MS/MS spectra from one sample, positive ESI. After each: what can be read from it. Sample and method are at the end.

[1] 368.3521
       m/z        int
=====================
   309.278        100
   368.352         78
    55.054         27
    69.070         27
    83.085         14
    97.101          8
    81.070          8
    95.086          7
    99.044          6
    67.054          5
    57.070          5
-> Tentatively the lipid FA 18:1 ester of choline (C23H46NO2, [M]+). tR 440 s.
Peaks:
- m/z 55.054 C4H7+
- m/z 57.070 C4H9+
- m/z 67.054 C5H7+
- m/z 69.070 C5H9+
- m/z 81.070 C6H9+
- m/z 83.085 C6H11+
- m/z 95.086 C7H11+
- m/z 97.101 C7H13+
- m/z 99.044 C5H7O2+
- m/z 309.278 C20H37O2+ loss of C3H9N
- m/z 368.352 C23H46NO2+ (precursor)

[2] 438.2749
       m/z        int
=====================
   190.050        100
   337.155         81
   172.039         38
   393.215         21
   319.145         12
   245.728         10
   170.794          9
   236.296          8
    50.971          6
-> Candidate ion formulas, none certain: C26H36N3O3+ (57% of fragment height). tR 436 s.

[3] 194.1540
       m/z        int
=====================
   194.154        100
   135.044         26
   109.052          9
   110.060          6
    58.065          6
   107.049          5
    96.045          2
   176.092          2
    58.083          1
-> Tentative composition C12H20NO+. tR 357 s.
Peaks:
- m/z 58.065 C3H8N+
- m/z 96.045 C5H6NO+ loss of C7H14
- m/z 107.049 C7H7O+ loss of C5H13N
- m/z 109.052 C6H7NO+•
- m/z 110.060 C6H8NO+ loss of C6H12
- m/z 194.154 C12H20NO+ (precursor)
Ranked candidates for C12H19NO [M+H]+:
- 0.05 5-heptyl-1H-pyrrole-2-carbaldehyde, CCCCCCCc1ccc(C=O)[nH]1 (in silico)
- 0.05 1-heptylpyrrole-2-carbaldehyde, CCCCCCCn1cccc1C=O
- 0.90 something else

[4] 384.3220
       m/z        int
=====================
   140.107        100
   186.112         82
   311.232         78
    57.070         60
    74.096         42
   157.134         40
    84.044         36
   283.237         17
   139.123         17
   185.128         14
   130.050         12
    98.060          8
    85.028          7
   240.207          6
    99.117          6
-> Ion C21H42N3O3+, likely [M+H]+ of C21H41N3O3; structure open. tR 393 s.
Peaks:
- m/z 57.070 C4H9+
- m/z 74.096 C4H12N+
- m/z 84.044 C4H6NO+
- m/z 85.028 C4H5O2+
- m/z 98.060 C5H8NO+
- m/z 99.117 C7H15+
- m/z 130.050 C5H8NO3+
- m/z 139.123 C8H15N2+
- m/z 140.107 C8H14NO+
- m/z 157.134 C8H17N2O+
- m/z 185.128 C9H17N2O2+
- m/z 186.112 C9H16NO3+
- m/z 240.207 C13H26N3O+
- m/z 283.237 C16H31N2O2+
- m/z 311.232 C17H31N2O3+ loss of C4H11N
Ranked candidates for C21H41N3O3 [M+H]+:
- 0.39 N,N'-dibutyl-2-(2-ethylhexanoylamino)pentanediamide, CCCCNC(=O)CCC(NC(=O)C(CC)CCCC)C(=O)NCCCC
- 0.23 N,N'-dibutyl-2-(octanoylamino)pentanediamide, CCCCCCCC(=O)NC(CCC(=O)NCCCC)C(=O)NCCCC
- 0.04 N'-butyl-2-(dodecanoylamino)pentanediamide, CCCCCCCCCCCC(=O)NC(CCC(=O)NCCCC)C(N)=O
- 0.34 something else

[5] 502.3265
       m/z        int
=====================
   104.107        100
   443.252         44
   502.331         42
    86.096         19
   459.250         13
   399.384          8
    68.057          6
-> Ion C24H50NNaO6P+, likely [M+Na]+ of C24H50NO6P; structure open. Likely class: Glycerophospholipids. tR 465 s.
Peaks:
- m/z 86.096 C5H12N+
- m/z 104.107 C5H14NO+
- m/z 502.331 C24H50NNaO6P+ (precursor)

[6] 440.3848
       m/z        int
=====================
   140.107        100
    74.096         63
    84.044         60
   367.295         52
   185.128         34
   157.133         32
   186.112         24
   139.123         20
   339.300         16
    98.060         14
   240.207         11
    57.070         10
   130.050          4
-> [M+H]+ of C25H49N3O3; a weak lead is CCCCCCCCCCCC(=O)NC(CCC(=O)NCCCC)C(=O)NCCCC or something close to it. Likely class: Carboxylic acids and derivatives. tR 474 s.
Peaks:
- m/z 57.070 C4H9+
- m/z 74.096 C4H12N+
- m/z 84.044 C4H6NO+
- m/z 98.060 C5H8NO+
- m/z 130.050 C5H8NO3+
- m/z 139.123 C8H15N2+
- m/z 140.107 C8H14NO+
- m/z 157.133 C8H17N2O+
- m/z 185.128 C9H17N2O2+
- m/z 186.112 C9H16NO3+
- m/z 240.207 C13H26N3O+
- m/z 339.300 C20H39N2O2+
- m/z 367.295 C21H39N2O3+ loss of C4H11N
Ranked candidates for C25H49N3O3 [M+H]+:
- 0.51 CCCCCCCCCCCC(=O)NC(CCC(=O)NCCCC)C(=O)NCCCC
- 0.49 something else

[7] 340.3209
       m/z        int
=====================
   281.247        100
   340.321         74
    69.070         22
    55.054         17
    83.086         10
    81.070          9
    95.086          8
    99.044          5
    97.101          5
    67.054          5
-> Likely the lipid FA 16:1 ester of choline (C21H42NO2, [M]+). tR 417 s.
Peaks:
- m/z 55.054 C4H7+
- m/z 67.054 C5H7+
- m/z 69.070 C5H9+
- m/z 81.070 C6H9+
- m/z 83.086 C6H11+
- m/z 95.086 C7H11+
- m/z 97.101 C7H13+
- m/z 99.044 C5H7O2+
- m/z 281.247 C18H33O2+ loss of C3H9N
- m/z 340.321 C21H42NO2+ (precursor)

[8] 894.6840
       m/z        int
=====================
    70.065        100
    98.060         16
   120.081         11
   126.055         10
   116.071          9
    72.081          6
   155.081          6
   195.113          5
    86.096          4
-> Small ions: 155.081 C7H11N2O2+, 126.055 C6H8NO2+, 120.081 C8H10N+, 116.071 C5H10NO2+, 98.060 C5H8NO+, 72.081 C4H10N+, 70.065 C4H8N+. tR 288 s.

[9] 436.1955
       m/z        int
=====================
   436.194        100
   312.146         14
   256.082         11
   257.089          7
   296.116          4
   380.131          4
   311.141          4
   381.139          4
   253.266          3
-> Unknown. tR 430 s.

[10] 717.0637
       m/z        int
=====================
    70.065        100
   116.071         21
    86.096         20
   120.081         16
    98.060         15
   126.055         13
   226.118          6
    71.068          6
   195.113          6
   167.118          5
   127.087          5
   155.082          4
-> Small ions: 126.055 C6H8NO2+, 120.081 C8H10N+, 116.071 C5H10NO2+, 98.060 C5H8NO+, 86.096 C5H12N+, 70.065 C4H8N+. tR 279 s.

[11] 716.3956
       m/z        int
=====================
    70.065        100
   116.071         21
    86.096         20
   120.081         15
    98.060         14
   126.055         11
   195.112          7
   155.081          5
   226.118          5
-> Small ions: 126.055 C6H8NO2+, 120.081 C8H10N+, 116.071 C5H10NO2+, 98.060 C5H8NO+, 86.096 C5H12N+, 70.065 C4H8N+. tR 279 s.

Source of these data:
Sample origin: Homo sapiens
Instrument: Q Exactive
Treatment: after Trikafta
Clinical group: cystic fibrosis
Study: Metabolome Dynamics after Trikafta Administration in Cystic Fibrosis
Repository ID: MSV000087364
